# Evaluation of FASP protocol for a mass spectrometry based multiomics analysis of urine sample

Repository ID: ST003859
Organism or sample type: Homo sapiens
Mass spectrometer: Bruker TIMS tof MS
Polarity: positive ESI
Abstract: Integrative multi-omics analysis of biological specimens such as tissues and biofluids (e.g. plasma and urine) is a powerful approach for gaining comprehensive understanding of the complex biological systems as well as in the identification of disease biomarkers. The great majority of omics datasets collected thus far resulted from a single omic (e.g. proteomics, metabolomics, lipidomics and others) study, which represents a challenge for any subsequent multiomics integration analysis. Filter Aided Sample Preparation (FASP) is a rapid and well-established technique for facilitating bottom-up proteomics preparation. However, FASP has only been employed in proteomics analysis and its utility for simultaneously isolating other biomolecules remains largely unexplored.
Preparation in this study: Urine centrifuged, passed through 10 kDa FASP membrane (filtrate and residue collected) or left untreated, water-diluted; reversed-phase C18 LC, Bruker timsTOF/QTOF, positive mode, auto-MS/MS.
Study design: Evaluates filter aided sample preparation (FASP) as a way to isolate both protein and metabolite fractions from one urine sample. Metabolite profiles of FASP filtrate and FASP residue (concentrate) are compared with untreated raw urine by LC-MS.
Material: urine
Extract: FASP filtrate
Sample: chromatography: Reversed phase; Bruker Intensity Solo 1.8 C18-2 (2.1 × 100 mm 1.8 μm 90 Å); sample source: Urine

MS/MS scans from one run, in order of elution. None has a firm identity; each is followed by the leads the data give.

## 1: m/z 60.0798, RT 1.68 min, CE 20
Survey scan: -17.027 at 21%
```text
44.0495; 100 <C2H6N+ (loss of CH4)>
44.0859; 7
44.2593; 7
48.1974; 7
57.0355; 7
57.6890; 7
```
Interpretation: Composition C3H10N+; not identified further. This scan alone may not settle the call.
Chance of each structure for C3H9N [M+H]+: Trimethylamine, CN(C)C 0.14; Isopropylamine, CC(C)N 0.13; Ethylmethylamine, CCNC 0.07; Propylamine, CCCN 0.04; not listed 0.62

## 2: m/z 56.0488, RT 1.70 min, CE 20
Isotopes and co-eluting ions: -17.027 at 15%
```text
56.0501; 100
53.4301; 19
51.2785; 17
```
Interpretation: Ion formula probably C3H6N+. Possibly formed in the source.

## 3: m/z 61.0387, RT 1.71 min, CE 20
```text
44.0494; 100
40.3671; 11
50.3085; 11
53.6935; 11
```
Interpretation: Ion formula probably CH5N2O+. This scan alone may not settle the call. Some main peaks are unassigned, so the spectrum may be mixed.

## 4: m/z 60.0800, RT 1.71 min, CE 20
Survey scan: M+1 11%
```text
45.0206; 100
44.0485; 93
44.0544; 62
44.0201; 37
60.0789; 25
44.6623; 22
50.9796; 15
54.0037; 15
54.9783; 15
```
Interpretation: Composition C3H10N+; not identified further. This scan alone may not settle the call. Some main peaks are unassigned, so the spectrum may be mixed.

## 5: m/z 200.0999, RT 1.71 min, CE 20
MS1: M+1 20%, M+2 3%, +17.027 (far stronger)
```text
70.0640; 100 <C4H8N+>
158.0990; 38
71.0664; 38
84.0763; 35
43.0167; 32 <C2H3O+>
46.0653; 32 <C2H8N+>
54.0094; 32
41.0376; 28 <C3H5+>
71.0474; 28
154.0959; 28 <C7H12N3O+ (loss of CH2O2)>
57.0321; 27 <C3H5O+>
85.0639; 24 <C5H9O+>
44.0494; 24 <C2H6N+>
43.0546; 20 <C3H7+>
155.0436; 20 <C6H7N2O3+ (loss of C2H7N)>
114.1279; 19
167.0507; 18
74.0970; 17 <C4H12N+>
153.1003; 15
157.0955; 9 <C7H13N2O2+ (loss of HNCO)>
86.0881; 9
44.0139; 5 <CH2NO+>
59.9235; 5
112.1134; 5 <C7H14N+ (loss of CN2O3)>
169.9827; 5
195.1194; 5
```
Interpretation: [M+H-H2O]+ of C8H15N3O4; a weak lead is Acetylcitrulline, CC(=O)NC(CCCNC(N)=O)C(=O)O or something close to it. Likely class: Carboxylic acids and derivatives. This scan alone may not settle the call.
Chance of each structure for C8H15N3O4 [M+H-H2O]+: Acetylcitrulline, CC(=O)NC(CCCNC(N)=O)C(=O)O 0.32; not listed 0.68

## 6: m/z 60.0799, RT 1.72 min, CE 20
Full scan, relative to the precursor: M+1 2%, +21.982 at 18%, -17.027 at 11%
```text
44.0499; 100 <C2H6N+ (loss of CH4)>
45.0556; 51
44.0119; 47
51.1323; 6
```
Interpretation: Composition C3H10N+; not identified further. This scan alone may not settle the call.
Chance of each structure for C3H9N [M+H]+: Trimethylamine, CN(C)C 0.14; Isopropylamine, CC(C)N 0.13; Ethylmethylamine, CCNC 0.07; Propylamine, CCCN 0.04; not listed 0.62

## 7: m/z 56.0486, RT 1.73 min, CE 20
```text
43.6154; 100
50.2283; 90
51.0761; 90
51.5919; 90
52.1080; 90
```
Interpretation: Ion formula probably C3H6N+. Possibly formed in the source. Some main peaks are unassigned, so the spectrum may be mixed.

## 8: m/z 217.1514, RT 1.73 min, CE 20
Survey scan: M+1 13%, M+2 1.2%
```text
84.0795; 100 <C5H10N+>
217.1517; 67 <C10H21N2O3+ (precursor)>
70.0643; 60 <C4H8N+>
46.0646; 47 <C2H8N+>
158.0791; 38 <C7H12NO3+ (*CCCC(NC(C)=O)C(=O)O)>
175.1415; 31 <C8H19N2O2+ (loss of C2H2O)>
130.0849; 31 <C6H12NO2+ (loss of C4H9NO)>
60.0548; 30
60.0436; 28 <C2H6NO+>
130.1208; 15 <C7H16NO+ (loss of C3H5NO2)>
58.0648; 13 <C3H8N+ dimethyliminium>
116.0689; 13 <C5H10NO2+>
71.0483; 12 <C4H7O+>
175.1185; 10
72.0795; 10 <C4H10N+ (*CCN(C)C)>
171.1466; 8 <C9H19N2O+ (loss of CH2O2)>
72.0438; 8 <C3H6NO+>
43.0173; 7 <C2H3O+>
158.0907; 6
126.0915; 6 <C7H12NO+ (loss of C3H9NO2)>
157.0954; 6 <C7H13N2O2+ (loss of C3H8O)>
71.0683; 6
56.0485; 6 <C3H6N+>
67.0531; 6 <C5H7+>
112.0846; 5
199.1412; 5 <C10H19N2O2+ (loss of H2O)>
85.0825; 4
129.1356; 4
```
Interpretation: Likely N2-acetyl,N6,N6-dimethyllysine, CC(=O)NC(CCCCN(C)C)C(=O)O (C10H20N2O3, [M+H]+). Likely class: Carboxylic acids and derivatives.
Chance of each structure for C10H20N2O3 [M+H]+: N2-acetyl,N6,N6-dimethyllysine, CC(=O)NC(CCCCN(C)C)C(=O)O 0.71; not listed 0.29

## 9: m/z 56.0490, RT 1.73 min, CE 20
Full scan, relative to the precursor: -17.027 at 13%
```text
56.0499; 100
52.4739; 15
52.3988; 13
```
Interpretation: Ion formula probably C3H6N+. Possibly formed in the source.

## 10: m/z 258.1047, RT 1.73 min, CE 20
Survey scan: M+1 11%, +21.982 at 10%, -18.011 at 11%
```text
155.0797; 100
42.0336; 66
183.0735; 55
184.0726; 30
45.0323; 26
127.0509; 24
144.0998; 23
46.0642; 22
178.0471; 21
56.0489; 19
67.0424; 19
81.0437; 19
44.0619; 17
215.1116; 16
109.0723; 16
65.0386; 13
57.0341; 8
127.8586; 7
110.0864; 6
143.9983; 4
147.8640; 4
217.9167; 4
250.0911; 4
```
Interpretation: Mass differences fit C2H5NO2 to 183.0735. Fragments with one fitting formula: 57.0341 C3H5O+, 56.0489 C3H6N+, 46.0642 C2H8N+, 45.0323 C2H5O+, 42.0336 C2H4N+. No formula scored well. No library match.

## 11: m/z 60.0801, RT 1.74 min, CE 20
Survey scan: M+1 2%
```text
44.0488; 100 <C2H6N+ (loss of CH4)>
42.0338; 16
43.0289; 15
45.0511; 14
44.0148; 4
```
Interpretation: Composition C3H10N+; not identified further. This scan alone may not settle the call.
Chance of each structure for C3H9N [M+H]+: Trimethylamine, CN(C)C 0.14; Isopropylamine, CC(C)N 0.13; Ethylmethylamine, CCNC 0.07; Propylamine, CCCN 0.04; not listed 0.62

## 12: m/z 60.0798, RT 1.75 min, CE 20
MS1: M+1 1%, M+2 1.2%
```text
44.0491; 100 <C2H6N+ (loss of CH4)>
44.0597; 15
42.0328; 13
```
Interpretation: Composition C3H10N+; not identified further. This scan alone may not settle the call.
Chance of each structure for C3H9N [M+H]+: Trimethylamine, CN(C)C 0.14; Isopropylamine, CC(C)N 0.13; Ethylmethylamine, CCNC 0.07; Propylamine, CCCN 0.04; not listed 0.62

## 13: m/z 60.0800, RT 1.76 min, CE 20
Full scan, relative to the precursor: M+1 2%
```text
44.0486; 100 <C2H6N+ (loss of CH4)>
45.0566; 18
```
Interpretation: Composition C3H10N+; not identified further. Possibly formed in the source.

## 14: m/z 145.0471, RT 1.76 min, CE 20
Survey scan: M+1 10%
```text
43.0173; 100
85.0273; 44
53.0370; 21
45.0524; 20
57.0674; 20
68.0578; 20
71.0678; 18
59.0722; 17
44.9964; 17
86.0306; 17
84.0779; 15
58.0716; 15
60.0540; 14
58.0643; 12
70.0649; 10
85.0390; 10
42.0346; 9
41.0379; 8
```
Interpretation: Mass differences fit C2H4O2 to 85.0273. Fragments with one fitting formula: 85.0390 C3H5N2O+, 43.0173 C2H3O+, 41.0379 C3H5+. No formula scored well. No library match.

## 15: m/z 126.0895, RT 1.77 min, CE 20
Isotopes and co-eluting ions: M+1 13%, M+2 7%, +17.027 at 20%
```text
56.0493; 100 <C3H6N+ (loss of C4H6O)>
70.0653; 95 <C4H8N+ (loss of C3H4O)>
84.0787; 73 <C5H10N+ (loss of C2H2O)>
67.0530; 61 <C5H7+ (loss of C2H5NO)>
83.0720; 59
55.0252; 48
80.0479; 43 <C5H6N+ (loss of C2H6O)>
46.9742; 29
53.9978; 28 <C2NO+ (loss of C5H12)>
98.0581; 28 <C5H8NO+ (loss of C2H4)>
40.0085; 25
66.9241; 9
86.1005; 9
```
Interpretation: Likely formula C7H11NO ([M+H]+, ion C7H12NO+). This scan alone may not settle the call.

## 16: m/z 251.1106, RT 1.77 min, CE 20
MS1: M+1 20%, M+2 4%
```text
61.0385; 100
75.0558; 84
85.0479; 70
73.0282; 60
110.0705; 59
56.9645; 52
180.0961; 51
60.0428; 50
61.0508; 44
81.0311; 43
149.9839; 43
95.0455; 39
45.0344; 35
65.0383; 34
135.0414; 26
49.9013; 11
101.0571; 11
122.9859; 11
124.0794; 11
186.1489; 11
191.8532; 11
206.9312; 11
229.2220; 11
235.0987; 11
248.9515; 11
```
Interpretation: Fragments with one fitting formula: 75.0558 C2H7N2O+, 73.0282 C3H5O2+, 60.0428 C2H6NO+, 45.0344 C2H5O+. No formula scored well. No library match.

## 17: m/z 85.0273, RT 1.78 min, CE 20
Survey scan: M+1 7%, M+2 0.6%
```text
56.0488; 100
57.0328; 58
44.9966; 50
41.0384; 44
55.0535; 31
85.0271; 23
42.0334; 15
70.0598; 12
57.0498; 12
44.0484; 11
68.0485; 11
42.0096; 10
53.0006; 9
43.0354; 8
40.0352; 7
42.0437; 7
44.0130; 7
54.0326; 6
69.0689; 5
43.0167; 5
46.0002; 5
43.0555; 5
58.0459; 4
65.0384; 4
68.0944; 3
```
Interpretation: Ion formula probably C4H5O2+. Possibly formed in the source.

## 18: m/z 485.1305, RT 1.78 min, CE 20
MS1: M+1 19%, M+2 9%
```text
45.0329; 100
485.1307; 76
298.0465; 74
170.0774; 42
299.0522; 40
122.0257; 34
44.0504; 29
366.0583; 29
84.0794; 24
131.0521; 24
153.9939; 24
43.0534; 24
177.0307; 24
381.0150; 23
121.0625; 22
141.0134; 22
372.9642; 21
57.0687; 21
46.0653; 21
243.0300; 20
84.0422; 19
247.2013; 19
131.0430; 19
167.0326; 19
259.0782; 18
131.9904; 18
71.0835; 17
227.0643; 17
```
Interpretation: Fragments with one fitting formula: 84.0794 C5H10N+, 71.0835 C5H11+, 57.0687 C4H9+, 46.0653 C2H8N+, 45.0329 C2H5O+, 44.0504 C2H6N+, 43.0534 C3H7+. No formula scored well. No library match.

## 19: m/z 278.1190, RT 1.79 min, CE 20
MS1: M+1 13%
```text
232.1145; 100 <C10H18NO5+ (loss of CH2O2)>
278.1203; 83 <C11H20NO7+ (precursor)>
43.0177; 56 <C2H3O+>
114.0641; 34
41.0384; 31 <C3H5+>
214.1049; 29 <C10H16NO4+ (loss of CH2O2 + H2O)>
168.0998; 23 <C9H14NO2+>
130.0499; 21 <C5H8NO3+>
186.1090; 18
85.0636; 14 <C5H9O+>
57.0326; 11 <C3H5O+>
45.0326; 10 <C2H5O+>
86.0684; 8
67.0538; 8 <C5H7+>
53.0017; 8 <C3HO+>
57.0676; 8
44.0496; 7 <C2H6N+>
42.0324; 6 <C2H4N+>
84.0445; 6 <C4H6NO+>
106.0469; 6
108.0404; 6
260.1068; 6
140.1074; 6 <C8H14NO+>
72.0796; 6 <C4H10N+>
94.0644; 6 <C6H8N+>
148.0940; 6
98.0973; 6 <C6H12N+>
85.0264; 6 <C4H5O2+>
```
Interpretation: Likely formula C11H19NO7 ([M+H]+, ion C11H20NO7+). Likely class: Carboxylic acids and derivatives. This scan alone may not settle the call.
